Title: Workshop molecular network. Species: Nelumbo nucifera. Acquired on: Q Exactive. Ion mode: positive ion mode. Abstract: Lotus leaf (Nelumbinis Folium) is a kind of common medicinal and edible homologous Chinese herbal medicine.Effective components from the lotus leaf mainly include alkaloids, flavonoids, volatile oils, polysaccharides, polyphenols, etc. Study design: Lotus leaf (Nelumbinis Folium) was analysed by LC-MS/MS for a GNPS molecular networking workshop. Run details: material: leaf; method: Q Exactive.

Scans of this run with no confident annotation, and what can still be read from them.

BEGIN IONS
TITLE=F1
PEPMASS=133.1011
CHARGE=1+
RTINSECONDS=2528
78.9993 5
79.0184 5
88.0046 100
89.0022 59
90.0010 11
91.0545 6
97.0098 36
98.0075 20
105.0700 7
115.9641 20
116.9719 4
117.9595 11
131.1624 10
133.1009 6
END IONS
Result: Ion formula probably C10H13+. This spectrum alone may not be enough to confirm it. Much of the strong signal is not assigned to this ion.

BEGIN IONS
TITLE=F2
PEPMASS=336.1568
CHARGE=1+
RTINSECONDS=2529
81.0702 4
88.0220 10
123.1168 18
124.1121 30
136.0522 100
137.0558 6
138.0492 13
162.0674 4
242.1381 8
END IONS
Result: Ion formula probably C15H27ClNO5+. Confidence 0.50.
Annotated peaks: m/z 242.1381 C12H20NO4+ | m/z 162.0674 C7H13ClNO+ | m/z 136.0522 C5H11ClNO+ | m/z 124.1121 C8H14N+ | m/z 123.1168 C9H15+ | m/z 81.0702 C6H9+
Ranked candidates for C15H26ClNO5 [M+H]+: CC1(C)CC(OC(=O)CCC(=O)O)CC(C)(C)N1OCCCl (in silico) (15%) | something else (85%)

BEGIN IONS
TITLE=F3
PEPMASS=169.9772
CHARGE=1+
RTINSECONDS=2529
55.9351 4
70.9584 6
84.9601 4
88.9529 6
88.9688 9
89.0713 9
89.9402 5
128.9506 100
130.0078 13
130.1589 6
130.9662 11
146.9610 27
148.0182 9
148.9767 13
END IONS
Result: Likely inorganic or metal-containing ion. Confidence 0.80.

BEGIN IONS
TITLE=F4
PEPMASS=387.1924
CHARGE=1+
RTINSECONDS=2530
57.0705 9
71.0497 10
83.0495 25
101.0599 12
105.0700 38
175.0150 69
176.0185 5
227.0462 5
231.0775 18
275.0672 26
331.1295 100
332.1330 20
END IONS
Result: Ion formula probably C21H27N2O5+. A better scan would help confirm this. Confidence 0.68.
Annotated peaks: m/z 331.1295 C17H19N2O5+ | m/z 275.0672 C13H11N2O5+ | m/z 231.0775 C12H11N2O3+ | m/z 227.0462 C12H7N2O3+ | m/z 105.0700 C8H9+ | m/z 101.0599 C5H9O2+ | m/z 83.0495 C5H7O+ | m/z 71.0497 C4H7O+ | m/z 57.0705 C4H9+

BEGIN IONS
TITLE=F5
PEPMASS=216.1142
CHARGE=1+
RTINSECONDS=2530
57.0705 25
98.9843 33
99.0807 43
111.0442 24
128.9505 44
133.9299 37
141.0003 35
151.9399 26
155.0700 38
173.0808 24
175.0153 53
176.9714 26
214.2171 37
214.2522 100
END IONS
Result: Small ions: 99.0807 C6H11O+. No confident formula. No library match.

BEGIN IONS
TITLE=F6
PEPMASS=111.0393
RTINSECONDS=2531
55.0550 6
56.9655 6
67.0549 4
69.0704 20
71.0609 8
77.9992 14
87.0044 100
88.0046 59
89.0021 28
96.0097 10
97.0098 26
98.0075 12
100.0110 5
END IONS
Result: No confident formula. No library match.

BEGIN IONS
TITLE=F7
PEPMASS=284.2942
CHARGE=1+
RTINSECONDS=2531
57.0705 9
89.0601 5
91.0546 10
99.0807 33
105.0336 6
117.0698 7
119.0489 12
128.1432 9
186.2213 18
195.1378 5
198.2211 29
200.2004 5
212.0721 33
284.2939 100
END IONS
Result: Likely formula C18H37NO ([M+H]+, ion C18H38NO+). Confidence 0.87.
Annotated peaks: m/z 284.2939 C18H38NO+ (precursor) | m/z 200.2004 C12H26NO+ | m/z 198.2211 C13H28N+ | m/z 186.2213 C12H28N+ | m/z 128.1432 C8H18N+ | m/z 99.0807 C6H11O+ | m/z 57.0705 C4H9+

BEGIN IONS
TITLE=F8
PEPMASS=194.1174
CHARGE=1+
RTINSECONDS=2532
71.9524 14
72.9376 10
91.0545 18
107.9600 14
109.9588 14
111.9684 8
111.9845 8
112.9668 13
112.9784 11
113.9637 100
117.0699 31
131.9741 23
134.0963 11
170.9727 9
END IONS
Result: Likely formula C11H15NO2 ([M+H]+, ion C11H16NO2+). Much of the strong signal is not assigned to this ion.

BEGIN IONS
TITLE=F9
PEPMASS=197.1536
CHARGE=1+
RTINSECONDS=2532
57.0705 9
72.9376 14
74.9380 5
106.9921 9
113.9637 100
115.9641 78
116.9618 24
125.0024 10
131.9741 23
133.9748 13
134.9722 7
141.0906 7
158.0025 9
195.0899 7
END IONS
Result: Ion formula probably C12H21O2+. Much of the strong signal is not assigned to this ion.

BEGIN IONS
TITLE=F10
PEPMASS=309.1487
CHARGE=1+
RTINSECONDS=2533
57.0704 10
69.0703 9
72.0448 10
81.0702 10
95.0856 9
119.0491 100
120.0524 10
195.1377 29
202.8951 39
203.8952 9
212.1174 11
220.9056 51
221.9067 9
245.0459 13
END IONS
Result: Ion formula probably C20H21O3+.

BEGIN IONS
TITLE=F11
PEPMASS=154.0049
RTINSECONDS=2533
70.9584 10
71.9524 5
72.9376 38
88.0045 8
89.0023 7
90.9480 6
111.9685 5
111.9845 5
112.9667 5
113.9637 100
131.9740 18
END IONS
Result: Likely inorganic or metal-containing ion. Confidence 0.80.

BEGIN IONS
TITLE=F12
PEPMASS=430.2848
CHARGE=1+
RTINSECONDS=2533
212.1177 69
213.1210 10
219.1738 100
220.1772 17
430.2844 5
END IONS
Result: Ion formula probably C28H36N3O+. Confidence 0.63.
Annotated peaks: m/z 430.2844 C28H36N3O+ (precursor) | m/z 219.1738 C15H23O+ | m/z 212.1177 C13H14N3+
Ranked candidates for C28H35N3O [M+H]+: CC(C)(C)c1cc(CNC(=Nc2ccccc2)Nc2ccccc2)cc(C(C)(C)C)c1O (in silico) (13%) | something else (87%)

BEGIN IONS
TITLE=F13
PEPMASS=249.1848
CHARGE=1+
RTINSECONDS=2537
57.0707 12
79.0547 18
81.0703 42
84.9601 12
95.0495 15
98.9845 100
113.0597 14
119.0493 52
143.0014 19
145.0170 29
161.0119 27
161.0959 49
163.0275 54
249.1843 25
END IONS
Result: Likely formula C16H24O2 ([M+H]+, ion C16H25O2+). Much of the strong signal is not assigned to this ion.

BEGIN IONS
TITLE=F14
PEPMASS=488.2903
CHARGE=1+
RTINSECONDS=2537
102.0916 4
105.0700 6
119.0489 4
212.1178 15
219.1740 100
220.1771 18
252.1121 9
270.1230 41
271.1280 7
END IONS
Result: Small ions: 105.0700 C8H9+. No confident formula. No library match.

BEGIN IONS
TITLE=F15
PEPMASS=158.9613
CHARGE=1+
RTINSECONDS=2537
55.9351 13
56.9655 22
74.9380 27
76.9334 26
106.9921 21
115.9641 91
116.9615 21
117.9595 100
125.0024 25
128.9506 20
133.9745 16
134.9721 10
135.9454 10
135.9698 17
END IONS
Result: Likely inorganic or metal-containing ion. Confidence 0.80.

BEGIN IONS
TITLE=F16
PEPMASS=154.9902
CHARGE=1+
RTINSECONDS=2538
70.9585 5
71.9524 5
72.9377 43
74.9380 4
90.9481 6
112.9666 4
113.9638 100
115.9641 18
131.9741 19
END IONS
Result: Likely inorganic or metal-containing ion. Confidence 0.80.

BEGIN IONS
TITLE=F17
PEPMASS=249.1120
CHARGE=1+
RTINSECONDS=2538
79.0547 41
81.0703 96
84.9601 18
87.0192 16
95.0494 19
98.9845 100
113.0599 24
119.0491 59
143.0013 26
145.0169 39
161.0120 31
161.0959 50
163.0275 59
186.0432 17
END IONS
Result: Likely formula C14H16O4 ([M+H]+, ion C14H17O4+).

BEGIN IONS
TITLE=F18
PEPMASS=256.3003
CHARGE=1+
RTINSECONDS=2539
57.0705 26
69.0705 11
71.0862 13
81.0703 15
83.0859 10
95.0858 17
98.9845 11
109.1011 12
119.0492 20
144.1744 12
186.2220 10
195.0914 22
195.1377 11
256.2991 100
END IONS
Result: Ion formula probably C17H38N+.

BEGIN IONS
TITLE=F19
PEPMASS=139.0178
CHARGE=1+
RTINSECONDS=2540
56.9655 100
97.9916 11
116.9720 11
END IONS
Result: Reads as calcium adduct ion (CaC4H7N2O+). Confidence 0.92.

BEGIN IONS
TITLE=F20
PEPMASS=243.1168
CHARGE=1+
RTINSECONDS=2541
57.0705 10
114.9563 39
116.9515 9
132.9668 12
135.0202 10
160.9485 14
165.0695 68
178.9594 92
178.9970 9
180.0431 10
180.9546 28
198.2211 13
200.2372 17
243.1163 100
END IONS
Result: Ion formula probably C19H15+. This spectrum alone may not be enough to confirm it.

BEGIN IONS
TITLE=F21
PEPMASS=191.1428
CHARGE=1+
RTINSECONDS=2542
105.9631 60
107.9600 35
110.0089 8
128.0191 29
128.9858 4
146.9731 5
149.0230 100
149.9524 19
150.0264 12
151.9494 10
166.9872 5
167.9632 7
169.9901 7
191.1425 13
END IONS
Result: Ion formula probably C13H19O+. Much of the strong signal is not assigned to this ion.

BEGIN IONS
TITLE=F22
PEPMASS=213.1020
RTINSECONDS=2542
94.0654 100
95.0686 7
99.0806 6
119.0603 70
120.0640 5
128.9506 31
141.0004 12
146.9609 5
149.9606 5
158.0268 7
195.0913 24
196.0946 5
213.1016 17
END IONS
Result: [M+H]+ of C13H12N2O, probably 1,3-Diphenylurea, O=C(Nc1ccccc1)Nc1ccccc1. Confidence 0.73.
Annotated peaks: m/z 213.1016 C13H13N2O+ (precursor) | m/z 195.0913 C13H11N2+ | m/z 119.0603 C7H7N2+ | m/z 94.0654 C6H8N+
Ranked candidates for C13H12N2O [M+H]+: 1,3-Diphenylurea, O=C(Nc1ccccc1)Nc1ccccc1 (73%) | something else (27%)

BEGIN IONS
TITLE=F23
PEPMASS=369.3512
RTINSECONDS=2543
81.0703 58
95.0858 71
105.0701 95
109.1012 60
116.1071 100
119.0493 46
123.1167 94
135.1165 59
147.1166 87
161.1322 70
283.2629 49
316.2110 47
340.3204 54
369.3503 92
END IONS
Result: The ion is C27H45+. Class: Steroids and steroid derivatives. Confidence 1.00.
Annotated peaks: m/z 369.3503 C27H45+ (precursor) | m/z 161.1322 C12H17+ | m/z 147.1166 C11H15+ | m/z 135.1165 C10H15+ | m/z 123.1167 C9H15+ | m/z 109.1012 C8H13+ | m/z 105.0701 C8H9+ | m/z 95.0858 C7H11+ | m/z 81.0703 C6H9+
Ranked candidates: Cholesterol, CC(C)CCCC(C)C1CCC2C3CC=C4CC(O)CCC4(C)C3CCC12C as [M+H-H2O]+ (5%) | CC(C)CCCC(C)C1CCC2C3CCC4CC(O)CC(O)C4(C)C3CCC12C as [M+H-2H2O]+ (4%) | 5-beta-cholestan-3-beta,6-beta-diol, CC(C)CCCC(C)C1CCC2C3CC(O)C4CC(O)CCC4(C)C3CCC12C as [M+H-2H2O]+ (4%) | something else (87%)

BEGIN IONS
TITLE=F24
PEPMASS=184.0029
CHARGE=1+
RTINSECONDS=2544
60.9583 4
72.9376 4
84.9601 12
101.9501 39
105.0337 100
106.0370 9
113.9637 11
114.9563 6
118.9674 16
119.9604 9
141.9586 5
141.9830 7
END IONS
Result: Likely inorganic or metal-containing ion. Confidence 0.80.

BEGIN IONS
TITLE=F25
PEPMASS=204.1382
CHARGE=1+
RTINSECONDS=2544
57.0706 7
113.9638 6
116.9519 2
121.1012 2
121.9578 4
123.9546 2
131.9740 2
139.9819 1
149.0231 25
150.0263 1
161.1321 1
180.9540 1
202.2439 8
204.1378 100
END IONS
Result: Ion formula probably C13H18NO+.

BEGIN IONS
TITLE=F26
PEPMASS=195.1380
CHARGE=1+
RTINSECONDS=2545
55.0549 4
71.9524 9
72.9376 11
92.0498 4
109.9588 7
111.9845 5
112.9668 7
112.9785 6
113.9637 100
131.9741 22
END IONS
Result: Likely formula C12H18O2 ([M+H]+, ion C12H19O2+). Much of the strong signal is not assigned to this ion.

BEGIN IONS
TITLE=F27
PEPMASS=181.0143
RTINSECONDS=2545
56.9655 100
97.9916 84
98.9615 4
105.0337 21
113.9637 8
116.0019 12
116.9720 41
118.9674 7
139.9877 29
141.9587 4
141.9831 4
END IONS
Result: Likely inorganic or metal-containing ion. Confidence 0.80.

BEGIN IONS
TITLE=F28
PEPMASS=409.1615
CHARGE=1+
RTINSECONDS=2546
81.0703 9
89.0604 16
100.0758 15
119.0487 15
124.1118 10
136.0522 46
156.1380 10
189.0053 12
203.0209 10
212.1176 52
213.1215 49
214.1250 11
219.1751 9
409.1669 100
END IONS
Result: Small ions: 156.1380 C9H18NO+, 124.1118 C8H14N+, 100.0758 C5H10NO+, 81.0703 C6H9+. No confident formula. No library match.

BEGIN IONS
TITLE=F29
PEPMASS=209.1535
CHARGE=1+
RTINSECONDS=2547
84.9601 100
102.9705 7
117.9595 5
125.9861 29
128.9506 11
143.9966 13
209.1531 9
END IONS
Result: Ion formula probably C13H21O2+. Another ion of the same compound would help confirm this. Much of the strong signal is not assigned to this ion.
